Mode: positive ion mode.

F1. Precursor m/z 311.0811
92.050:9[C6H6N+ from *c1ccc(N)cc1] 108.045:37[C6H6NO+] 110.060:2 126.066:2 127.051:4[C5H7N2O2+] 141.053:6 154.061:12[C6H8N3O2+ from *Nc1cc(OC)nc(OC)n1] 155.068:6 156.011:31[C6H6NO2S+ from *S(=O)(=O)c1ccc(N)cc1] 156.077:100[C6H10N3O2+ from *Nc1cc(OC)nc(OC)n1] 157.015:2 157.048:3 157.080:5 173.059:7 218.024:8[C6H8N3O4S+ from *S(=O)(=O)Nc1cc(OC)nc(OC)n1] 230.082:3 245.104:8[C12H13N4O2+] 311.081:14[C12H15N4O4S+ (precursor)]
Call: Likely Sulfadimethoxine, COc1cc(NS(=O)(=O)c2ccc(N)cc2)nc(OC)n1 (C12H14N4O4S, [M+H]+). Class: Benzene and substituted derivatives. Retention time: 261 s.
Ranked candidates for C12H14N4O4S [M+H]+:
0.79 Sulfadimethoxine, COc1cc(NS(=O)(=O)c2ccc(N)cc2)nc(OC)n1
0.09 sulphamoprine, COc1cc(OC)nc(NS(=O)(=O)c2ccc(N)cc2)n1
0.05 Sulfadoxine, COc1ncnc(NS(=O)(=O)c2ccc(N)cc2)c1OC
0.07 other

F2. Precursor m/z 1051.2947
127.043:6 145.049:8[C6H9O4+] 147.045:100 148.049:12 165.055:8[C9H9O3+] 279.085:6[C14H15O6+] 291.086:19[C15H15O6+] 292.089:5 303.049:59[C15H11O7+] 304.057:6 309.098:68[C15H17O7+] 310.100:9
Call: Ion formula C47H55O27+; adduct and structure open. Class: Flavonoids. Retention time: 263 s.

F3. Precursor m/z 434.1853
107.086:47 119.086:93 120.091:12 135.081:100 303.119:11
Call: Formula: undetermined. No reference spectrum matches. Retention time: 378 s.

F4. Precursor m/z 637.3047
147.116:21[C11H15+] 239.049:5 295.112:3 337.024:44 338.031:5 393.087:45[C15H23O8P2+] 394.098:8 469.118:4[C21H27O8P2+] 525.183:28[C25H35O8P2+] 526.180:6 581.243:100[C29H43O8P2+] 582.247:34 583.245:9 637.303:24[C33H51O8P2+ (precursor)]
Call: Best ion formula, uncertain: C33H51O8P2+. Retention time: 526 s.
Ranked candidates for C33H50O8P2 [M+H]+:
0.47 CC(C)(C)c1ccc(OP2(=O)OCC3(CO2)COP(=O)(Oc2ccc(C(C)(C)C)cc2C(C)(C)C)OC3)c(C(C)(C)C)c1
0.53 other

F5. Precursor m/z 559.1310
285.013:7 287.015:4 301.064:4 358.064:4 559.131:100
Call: Best ion formula, uncertain: C25H22ClF2N6O5+. Retention time: 536 s.
Ranked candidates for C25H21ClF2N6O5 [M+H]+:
0.22 CCNC(=O)c1cc(Cl)cc(-c2nn(CC(=O)N(CC)c3ccc4c(c3)OC(F)(F)O4)c(=O)c3[nH]cnc23)c1
0.06 CCN(C(=O)Cn1nc(-c2ccc(Cl)c(C(=O)N(C)C)c2)c2nc[nH]c2c1=O)c1ccc2c(c1)OC(F)(F)O2
0.05 CCN(C(=O)Cn1nc(-c2cc(Cl)cc(C(=O)N(C)C)c2)c2nc[nH]c2c1=O)c1ccc2c(c1)OC(F)(F)O2
0.05 CCN(C(=O)Cn1nc(-c2ccc(C(=O)N(C)C)c(Cl)c2)c2nc[nH]c2c1=O)c1ccc2c(c1)OC(F)(F)O2
0.62 other

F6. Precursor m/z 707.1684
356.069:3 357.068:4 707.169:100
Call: Likely siloxane background ion. This scan alone may not settle the call. Retention time: 599 s.

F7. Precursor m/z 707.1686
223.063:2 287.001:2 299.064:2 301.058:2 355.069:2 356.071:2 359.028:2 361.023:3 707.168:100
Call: Likely siloxane background ion. This scan alone may not settle the call. Retention time: 601 s.

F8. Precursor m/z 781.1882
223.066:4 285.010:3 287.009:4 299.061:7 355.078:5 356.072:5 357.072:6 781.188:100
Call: Likely siloxane background ion. This scan alone may not settle the call. Retention time: 629 s.

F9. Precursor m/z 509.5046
226.216:12[C14H28NO+] 243.246:3 253.264:10[C16H33N2+] 254.248:98[C16H32NO+] 255.251:17 271.275:13[C16H35N2O+] 272.277:3 281.295:12[C18H37N2+] 282.280:100[C18H36NO+] 283.283:29 299.304:11[C18H39N2O+] 300.308:5 309.328:3 310.312:12 311.314:3 509.505:5[C32H65N2O2+ (precursor)]
Call: [M+H]+ of C32H64N2O2; a weak lead is N-[2-(tetradecanoylamino)ethyl]hexadecanamide, CCCCCCCCCCCCCCCC(=O)NCCNC(=O)CCCCCCCCCCCCC or something close to it. Class: Fatty Acyls. Retention time: 668 s.
Ranked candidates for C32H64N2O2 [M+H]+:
0.50 N-[2-(tetradecanoylamino)ethyl]hexadecanamide, CCCCCCCCCCCCCCCC(=O)NCCNC(=O)CCCCCCCCCCCCC
0.50 other

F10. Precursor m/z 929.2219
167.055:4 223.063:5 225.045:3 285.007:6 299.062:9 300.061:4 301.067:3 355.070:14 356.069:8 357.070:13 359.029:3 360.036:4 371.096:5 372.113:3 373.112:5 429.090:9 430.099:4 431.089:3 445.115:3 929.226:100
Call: Likely siloxane background ion. Retention time: 682 s.

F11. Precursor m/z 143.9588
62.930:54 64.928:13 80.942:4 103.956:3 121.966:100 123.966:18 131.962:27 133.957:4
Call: Likely inorganic or metal-containing ion. Retention time: 696 s.

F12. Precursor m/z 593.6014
173.990:4 309.327:16[C20H41N2+] 310.312:100[C20H40NO+] 311.315:21 327.338:29[C20H43N2O+] 328.340:9 593.600:6[C38H77N2O2+ (precursor)]
Call: [M+H]+ of C38H76N2O2; probably CCCCCCCCCCCCCCCCCC(=O)NCCNC(=O)CCCCCCCCCCCCCCCCC or a near isomer. Class: Fatty Acyls. Retention time: 706 s.
Ranked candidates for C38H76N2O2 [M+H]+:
0.75 CCCCCCCCCCCCCCCCCC(=O)NCCNC(=O)CCCCCCCCCCCCCCCCC
0.25 other

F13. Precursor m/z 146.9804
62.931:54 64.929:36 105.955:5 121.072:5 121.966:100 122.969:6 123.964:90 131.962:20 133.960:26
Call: Likely inorganic or metal-containing ion. Retention time: 711 s.

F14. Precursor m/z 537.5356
281.296:13[C18H37N2+] 282.280:100[C18H36NO+] 283.283:20 284.286:2 299.306:19[C18H39N2O+] 300.308:4 537.535:3[C34H69N2O2+ (precursor)]
Call: [M+H]+ of C34H68N2O2; a weak lead is N-[2-(hexadecanoylamino)ethyl]hexadecanamide, CCCCCCCCCCCCCCCC(=O)NCCNC(=O)CCCCCCCCCCCCCCC or something close to it. Class: Fatty Acyls. Retention time: 718 s.
Ranked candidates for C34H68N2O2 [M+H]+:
0.68 N-[2-(hexadecanoylamino)ethyl]hexadecanamide, CCCCCCCCCCCCCCCC(=O)NCCNC(=O)CCCCCCCCCCCCCCC
0.32 other

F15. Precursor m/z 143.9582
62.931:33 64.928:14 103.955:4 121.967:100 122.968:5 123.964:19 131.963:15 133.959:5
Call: Likely inorganic or metal-containing ion. Retention time: 723 s.

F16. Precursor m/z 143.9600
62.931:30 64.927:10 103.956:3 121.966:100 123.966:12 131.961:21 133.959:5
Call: Likely inorganic or metal-containing ion. Retention time: 728 s.

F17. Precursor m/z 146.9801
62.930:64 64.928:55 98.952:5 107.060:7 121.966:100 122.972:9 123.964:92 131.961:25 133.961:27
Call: Likely inorganic or metal-containing ion. Retention time: 743 s.

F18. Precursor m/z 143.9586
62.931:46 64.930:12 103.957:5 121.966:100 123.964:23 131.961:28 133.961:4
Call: Likely inorganic or metal-containing ion. Retention time: 763 s.

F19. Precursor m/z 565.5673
281.295:18[C18H37N2+] 282.280:94[C18H36NO+] 283.282:20 284.288:2 299.308:23 300.307:3 309.328:14 310.265:3 310.311:100[C20H40NO+] 311.315:24 327.338:28[C20H43N2O+] 328.340:4 565.566:7[C36H73N2O2+ (precursor)]
Call: [M+H]+ of C36H72N2O2; probably N-[2-(hexadecanoylamino)ethyl]octadecanamide, CCCCCCCCCCCCCCCCCC(=O)NCCNC(=O)CCCCCCCCCCCCCCC or a near isomer. Class: Fatty Acyls. Retention time: 784 s.
Ranked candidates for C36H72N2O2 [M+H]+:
0.73 N-[2-(hexadecanoylamino)ethyl]octadecanamide, CCCCCCCCCCCCCCCCCC(=O)NCCNC(=O)CCCCCCCCCCCCCCC
0.27 other

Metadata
Organism: Camellia sinensis
Acquired on: maXis
Preparation in this study: Tea brewed in hot water or dry leaves extracted in ethanol-water (FoodOmics protocol); C18 reversed-phase UHPLC, Bruker maXis Impact HD, ESI positive mode, MS and MS/MS.
Extract: ethanol-water (9:1)
Method: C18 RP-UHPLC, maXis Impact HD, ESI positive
Strain: Matcha tea
Time: 1 minute brewing
Material: brewed tea beverage
Brand: Salada
Dataset: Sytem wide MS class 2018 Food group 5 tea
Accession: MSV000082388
